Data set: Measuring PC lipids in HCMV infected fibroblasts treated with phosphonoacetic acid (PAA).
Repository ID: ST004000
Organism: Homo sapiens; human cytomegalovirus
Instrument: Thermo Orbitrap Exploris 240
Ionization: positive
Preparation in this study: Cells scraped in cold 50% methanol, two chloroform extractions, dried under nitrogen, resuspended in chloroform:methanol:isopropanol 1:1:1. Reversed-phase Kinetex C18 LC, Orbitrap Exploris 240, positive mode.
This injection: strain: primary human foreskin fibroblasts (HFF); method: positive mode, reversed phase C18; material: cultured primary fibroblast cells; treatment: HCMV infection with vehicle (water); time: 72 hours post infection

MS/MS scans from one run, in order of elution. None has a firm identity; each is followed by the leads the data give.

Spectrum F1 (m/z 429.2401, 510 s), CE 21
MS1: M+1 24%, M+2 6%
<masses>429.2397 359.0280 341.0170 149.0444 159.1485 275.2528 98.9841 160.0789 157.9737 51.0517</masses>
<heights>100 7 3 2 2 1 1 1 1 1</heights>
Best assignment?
Likely siloxane background ion. This scan alone may not settle the call.

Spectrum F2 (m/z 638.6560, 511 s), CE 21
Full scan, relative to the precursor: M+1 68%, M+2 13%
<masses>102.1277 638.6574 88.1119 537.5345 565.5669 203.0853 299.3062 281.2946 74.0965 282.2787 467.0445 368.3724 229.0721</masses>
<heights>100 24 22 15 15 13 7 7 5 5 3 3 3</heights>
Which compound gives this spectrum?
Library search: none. Formula candidates: C40H84N3O2+ (88% of fragment height).

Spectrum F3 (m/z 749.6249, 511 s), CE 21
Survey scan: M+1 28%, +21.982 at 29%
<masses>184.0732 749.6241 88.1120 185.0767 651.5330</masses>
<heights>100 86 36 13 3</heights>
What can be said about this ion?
Lipid PC O-34:0 (C42H86NO7P, [M+H]+); chains and positions are not fixed. The selected precursor is its M+1 isotope peak.

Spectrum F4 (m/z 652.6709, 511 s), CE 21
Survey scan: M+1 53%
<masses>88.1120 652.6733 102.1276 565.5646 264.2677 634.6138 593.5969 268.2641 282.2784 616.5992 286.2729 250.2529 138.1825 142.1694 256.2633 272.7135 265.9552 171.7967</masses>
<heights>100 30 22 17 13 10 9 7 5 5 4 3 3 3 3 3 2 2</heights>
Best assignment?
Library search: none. Formula candidates: C41H86N3O2+ (60% of fragment height).

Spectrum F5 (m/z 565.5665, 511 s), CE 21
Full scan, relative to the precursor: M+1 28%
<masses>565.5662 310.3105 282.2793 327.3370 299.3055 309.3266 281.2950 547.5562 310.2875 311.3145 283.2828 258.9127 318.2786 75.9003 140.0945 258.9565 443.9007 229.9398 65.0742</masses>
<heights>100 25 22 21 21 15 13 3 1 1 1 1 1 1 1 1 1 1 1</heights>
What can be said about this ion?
Main product ions: 327.3370 C20H43N2O+, 310.3105 C20H40NO+, 299.3055 C18H39N2O+, 282.2793 C18H36NO+. [M+H]+ of C36H72N2O2; probably N-[2-(hexadecanoylamino)ethyl]octadecanamide, CCCCCCCCCCCCCCCCCC(=O)NCCNC(=O)CCCCCCCCCCCCCCC or a near isomer.
Possible structures for C36H72N2O2 [M+H]+ (probability): 73% N-[2-(hexadecanoylamino)ethyl]octadecanamide, CCCCCCCCCCCCCCCCCC(=O)NCCNC(=O)CCCCCCCCCCCCCCC | 27% something else

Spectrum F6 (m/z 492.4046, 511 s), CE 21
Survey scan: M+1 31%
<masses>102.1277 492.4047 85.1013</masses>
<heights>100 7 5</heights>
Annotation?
Main product ions: 102.1277 C6H16N+, 85.1013 C6H13+. Best ion formula, uncertain: C30H54NO4+.

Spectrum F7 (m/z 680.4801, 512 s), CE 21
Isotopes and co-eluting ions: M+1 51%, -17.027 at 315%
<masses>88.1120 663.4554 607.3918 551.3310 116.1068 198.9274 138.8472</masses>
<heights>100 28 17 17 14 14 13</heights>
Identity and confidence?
Best ion formula, uncertain: C42H67NO4P+.

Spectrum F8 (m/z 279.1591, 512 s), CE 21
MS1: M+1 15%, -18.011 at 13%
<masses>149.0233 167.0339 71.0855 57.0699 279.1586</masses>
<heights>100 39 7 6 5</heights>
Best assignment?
Tentatively MEHP, CCCCC(CC)COC(=O)c1ccccc1C(=O)O (C16H22O4, [M+H]+).
Possible structures for C16H22O4 [M+H]+ (probability): 67% MEHP, CCCCC(CC)COC(=O)c1ccccc1C(=O)O | 4% Octyl hydrogen phthalate, CCCCCCCCOC(=O)c1ccccc1C(=O)O | 29% something else

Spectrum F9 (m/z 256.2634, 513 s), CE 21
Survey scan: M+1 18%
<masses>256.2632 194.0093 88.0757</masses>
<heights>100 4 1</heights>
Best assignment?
Best ion formula, uncertain: C16H34NO+. This scan alone may not settle the call.

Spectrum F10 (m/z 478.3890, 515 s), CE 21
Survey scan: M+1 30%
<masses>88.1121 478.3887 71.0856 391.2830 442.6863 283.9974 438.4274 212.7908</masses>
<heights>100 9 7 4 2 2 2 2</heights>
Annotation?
Best ion formula, uncertain: C29H52NO4+.

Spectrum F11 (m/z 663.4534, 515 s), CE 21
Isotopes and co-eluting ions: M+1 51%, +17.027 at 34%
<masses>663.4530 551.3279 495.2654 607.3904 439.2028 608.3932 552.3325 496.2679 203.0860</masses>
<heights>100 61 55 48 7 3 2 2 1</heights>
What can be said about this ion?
Peaks explained: 607.3904 C38H56O4P+, 551.3279 C34H48O4P+, 495.2654 C30H40O4P+, 439.2028 C26H32O4P+. Likely Tris(2,4-di-tert-butylphenyl)phosphate, CC(C)(C)c1ccc(OP(=O)(Oc2ccc(C(C)(C)C)cc2C(C)(C)C)Oc2ccc(C(C)(C)C)cc2C(C)(C)C)c(C(C)(C)C)c1 (C42H63O4P, [M+H]+). Class: Organic phosphoric acids and derivatives.
Possible structures for C42H63O4P [M+H]+ (probability): 81% Tris(2,4-di-tert-butylphenyl)phosphate, CC(C)(C)c1ccc(OP(=O)(Oc2ccc(C(C)(C)C)cc2C(C)(C)C)Oc2ccc(C(C)(C)C)cc2C(C)(C)C)c(C(C)(C)C)c1 | 19% something else

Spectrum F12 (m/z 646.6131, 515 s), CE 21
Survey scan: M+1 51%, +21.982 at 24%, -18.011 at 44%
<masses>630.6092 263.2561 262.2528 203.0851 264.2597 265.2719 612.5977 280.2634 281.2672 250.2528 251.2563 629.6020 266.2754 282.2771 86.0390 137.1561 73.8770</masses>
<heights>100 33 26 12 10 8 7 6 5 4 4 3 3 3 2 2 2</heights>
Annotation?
Best ion formula, uncertain: C42H80NO3+. Some main peaks are unassigned, so the spectrum may be mixed.

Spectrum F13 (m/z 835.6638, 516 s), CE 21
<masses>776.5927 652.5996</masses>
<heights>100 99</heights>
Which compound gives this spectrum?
Main product ions: 776.5927 C44H84NNaO6P+, 652.5996 C42H79NNaO2+. C47H93N2NaO6P+; most likely C47H93N2O6P as [M+Na]+. No structure assigned.

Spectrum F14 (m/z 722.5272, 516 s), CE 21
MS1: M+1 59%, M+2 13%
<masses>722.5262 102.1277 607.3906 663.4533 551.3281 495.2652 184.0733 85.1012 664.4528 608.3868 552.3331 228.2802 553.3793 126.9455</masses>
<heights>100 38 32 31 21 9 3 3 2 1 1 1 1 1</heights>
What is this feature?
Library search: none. Formula candidates: C45H73NO4P+ (87% of fragment height). Losses from the precursor: C3H9N to 663.4533.

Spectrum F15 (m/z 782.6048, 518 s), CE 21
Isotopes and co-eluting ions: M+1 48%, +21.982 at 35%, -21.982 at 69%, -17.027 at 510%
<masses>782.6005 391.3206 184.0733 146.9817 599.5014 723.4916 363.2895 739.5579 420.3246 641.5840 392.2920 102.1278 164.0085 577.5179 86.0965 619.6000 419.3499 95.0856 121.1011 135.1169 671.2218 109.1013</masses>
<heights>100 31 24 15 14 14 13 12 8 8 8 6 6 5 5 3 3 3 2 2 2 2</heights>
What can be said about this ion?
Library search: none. No confident formula. Losses from the precursor: C2H8NO4P to 641.5840.

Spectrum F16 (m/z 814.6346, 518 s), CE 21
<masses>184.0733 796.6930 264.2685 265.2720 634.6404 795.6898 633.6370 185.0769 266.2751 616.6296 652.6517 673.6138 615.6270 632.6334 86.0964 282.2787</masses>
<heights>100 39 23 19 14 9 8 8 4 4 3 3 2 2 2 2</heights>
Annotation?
C46H89NO8P+; most likely C46H88NO8P as [M+H]+. No structure assigned. Class: Glycerophospholipids. This scan alone may not settle the call. The spectrum may be mixed.

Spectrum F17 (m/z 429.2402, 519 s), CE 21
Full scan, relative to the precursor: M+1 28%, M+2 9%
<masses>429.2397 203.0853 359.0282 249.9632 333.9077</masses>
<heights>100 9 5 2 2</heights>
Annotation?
Likely siloxane background ion. This scan alone may not settle the call.

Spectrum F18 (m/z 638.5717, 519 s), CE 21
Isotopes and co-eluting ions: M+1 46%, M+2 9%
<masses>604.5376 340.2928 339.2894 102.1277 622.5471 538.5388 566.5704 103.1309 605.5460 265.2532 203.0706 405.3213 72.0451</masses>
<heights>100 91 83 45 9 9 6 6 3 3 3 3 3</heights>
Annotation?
Ion formula C39H76NO5+; adduct and structure open.

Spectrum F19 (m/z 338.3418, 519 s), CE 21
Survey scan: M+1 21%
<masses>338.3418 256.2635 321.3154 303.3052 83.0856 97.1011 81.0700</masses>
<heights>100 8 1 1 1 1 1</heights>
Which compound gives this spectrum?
Assigned ions: 321.3154 C22H41O+, 256.2635 C16H34NO+. C22H44NO+; most likely C22H43NO as [M+H]+. No structure assigned.
Possible structures for C22H43NO [M+H]+ (probability): 11% N-cyclohexylhexadecanamide, CCCCCCCCCCCCCCCC(=O)NC1CCCCC1 | 89% something else

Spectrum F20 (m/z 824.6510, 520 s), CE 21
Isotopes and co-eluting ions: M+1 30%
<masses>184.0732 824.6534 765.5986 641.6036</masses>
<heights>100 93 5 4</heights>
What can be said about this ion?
C48H91NO7P+; most likely C48H90NO7P as [M+H]+. No structure assigned. This scan alone may not settle the call.

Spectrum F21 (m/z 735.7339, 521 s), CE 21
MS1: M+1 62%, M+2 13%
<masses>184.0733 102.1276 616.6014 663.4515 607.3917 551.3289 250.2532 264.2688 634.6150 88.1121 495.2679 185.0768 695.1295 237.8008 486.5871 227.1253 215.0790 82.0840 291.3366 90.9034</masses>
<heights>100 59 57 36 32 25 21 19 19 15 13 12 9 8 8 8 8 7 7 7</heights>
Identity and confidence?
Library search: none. No confident formula.

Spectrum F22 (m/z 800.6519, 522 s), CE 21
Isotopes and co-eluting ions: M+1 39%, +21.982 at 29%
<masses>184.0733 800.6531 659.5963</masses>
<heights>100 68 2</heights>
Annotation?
Probably PC O-38:2, C46H90NO7P, as [M+H]+.
